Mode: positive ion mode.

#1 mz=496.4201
(57.071 25%) <C4H9+> / (67.937 3%) / (71.086 15%) <C5H11+> / (73.065 3%) <C4H9O+> / (85.102 10%) <C6H13+> / (86.097 7%) / (89.060 64%) / (97.102 2%) / (104.107 10%) / (125.000 3%) / (130.086 3%) / (133.086 15%) / (184.073 18%) / (283.175 5%) / (479.393 48%) / (496.420 100%) <precursor>
Assignment: Tentatively 3,6,9,12,15,18-Hexaoxadotriacontan-1-ol, CCCCCCCCCCCCCCOCCOCCOCCOCCOCCOCCO or a related isomer (C26H54O7, [M+NH4]+). Class: Organooxygen compounds. Elutes at 14.3 min.
Structure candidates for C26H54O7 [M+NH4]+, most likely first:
- 3,6,9,12,15,18-Hexaoxadotriacontan-1-ol, CCCCCCCCCCCCCCOCCOCCOCCOCCOCCOCCO: 55%
- none of these: 45%

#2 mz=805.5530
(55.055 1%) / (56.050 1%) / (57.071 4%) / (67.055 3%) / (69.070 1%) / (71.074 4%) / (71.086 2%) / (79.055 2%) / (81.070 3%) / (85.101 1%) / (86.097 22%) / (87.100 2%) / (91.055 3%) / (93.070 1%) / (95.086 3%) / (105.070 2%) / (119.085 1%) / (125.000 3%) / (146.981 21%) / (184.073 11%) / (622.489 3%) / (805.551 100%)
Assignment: Probably PC 36:4, C44H80NO8P, as [M+Na]+. The selected precursor is its M+1 isotope peak. Elutes at 14.3 min.

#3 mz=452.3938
(57.071 20%) <C4H9+> / (71.086 17%) <C5H11+> / (85.102 11%) <C6H13+> / (89.060 53%) / (133.086 17%) / (239.148 11%) / (435.367 100%) / (452.394 41%) <precursor>
Assignment: Composition C24H54NO6+; not identified further. Class: Organooxygen compounds. Elutes at 14.3 min.

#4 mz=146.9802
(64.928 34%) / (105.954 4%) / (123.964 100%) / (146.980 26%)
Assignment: Reads as inorganic or metal-containing ion. Elutes at 14.3 min.

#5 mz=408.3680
(57.071 24%) <C4H9+> / (71.086 18%) <C5H11+> / (85.102 10%) <C6H13+> / (86.097 10%) / (89.060 39%) / (124.999 6%) / (133.086 11%) / (184.073 27%) / (195.122 19%) <C8H19O5+> / (264.268 9%) / (391.341 100%) / (398.841 4%) / (399.348 6%) / (408.367 5%) <precursor>
Assignment: Composition C22H50NO5+; not identified further. Class: Organooxygen compounds. Elutes at 14.3 min.

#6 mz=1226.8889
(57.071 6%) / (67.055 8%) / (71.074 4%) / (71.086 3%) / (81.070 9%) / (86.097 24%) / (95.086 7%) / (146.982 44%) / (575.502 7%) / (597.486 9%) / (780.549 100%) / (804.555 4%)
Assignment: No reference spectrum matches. No confident formula. By mass alone: 95.086 C7H11+, 86.097 C5H12N+, 81.070 C6H9+. Elutes at 14.4 min.

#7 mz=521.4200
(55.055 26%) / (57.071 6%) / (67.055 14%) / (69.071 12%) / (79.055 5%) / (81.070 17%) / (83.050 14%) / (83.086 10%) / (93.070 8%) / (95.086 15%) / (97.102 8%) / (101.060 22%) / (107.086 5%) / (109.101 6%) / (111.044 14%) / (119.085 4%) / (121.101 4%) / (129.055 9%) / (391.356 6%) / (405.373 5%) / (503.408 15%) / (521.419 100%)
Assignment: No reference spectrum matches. No confident formula. By mass alone: 129.055 C6H9O3+, 121.101 C9H13+, 119.085 C9H11+, 111.044 C6H7O2+, 109.101 C8H13+, 107.086 C8H11+, 101.060 C5H9O2+, 97.102 C7H13+, 95.086 C7H11+, 93.070 C7H9+, 83.086 C6H11+, 83.050 C5H7O+, 81.070 C6H9+, 79.055 C6H7+, 69.071 C5H9+, 67.055 C5H7+. Elutes at 14.4 min.

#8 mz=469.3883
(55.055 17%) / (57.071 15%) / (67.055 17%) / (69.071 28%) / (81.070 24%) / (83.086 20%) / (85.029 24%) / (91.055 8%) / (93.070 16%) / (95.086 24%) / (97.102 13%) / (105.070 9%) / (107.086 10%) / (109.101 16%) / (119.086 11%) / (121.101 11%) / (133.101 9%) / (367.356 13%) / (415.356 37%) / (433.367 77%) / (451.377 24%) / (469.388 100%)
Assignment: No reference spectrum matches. No confident formula. By mass alone: 133.101 C10H13+, 121.101 C9H13+, 119.086 C9H11+, 109.101 C8H13+, 107.086 C8H11+, 105.070 C8H9+, 97.102 C7H13+, 95.086 C7H11+, 93.070 C7H9+, 91.055 C7H7+, 85.029 C4H5O2+, 83.086 C6H11+, 81.070 C6H9+, 69.071 C5H9+, 67.055 C5H7+. Elutes at 14.4 min.

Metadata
Organism or sample type: Homo sapiens
Study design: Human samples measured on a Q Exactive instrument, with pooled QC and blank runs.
Method: Q Exactive
Project: data grenoble-08-06-2020-blabla
Tags: chu
